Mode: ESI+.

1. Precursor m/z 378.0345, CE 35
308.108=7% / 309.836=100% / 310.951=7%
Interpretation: Reads as inorganic or metal-containing ion. This scan alone may not settle the call. Confidence 0.78. RT = 25.0 min

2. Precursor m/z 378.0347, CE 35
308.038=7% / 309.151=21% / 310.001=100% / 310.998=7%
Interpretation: Reads as inorganic or metal-containing ion. This scan alone may not settle the call. Confidence 0.78. RT = 25.2 min

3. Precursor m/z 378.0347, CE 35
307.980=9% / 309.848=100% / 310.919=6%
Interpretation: Reads as inorganic or metal-containing ion. This scan alone may not settle the call. Confidence 0.78. RT = 25.3 min

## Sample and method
Listed for the study as a whole: Jatropha curcas, blank sample
Instrument: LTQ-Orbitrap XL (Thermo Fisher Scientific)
Sample: isolate: KDRI2022_SE15_JC0003; tissue: fruit; dev stage: stage 3; organism: Jatropha curcas
Project: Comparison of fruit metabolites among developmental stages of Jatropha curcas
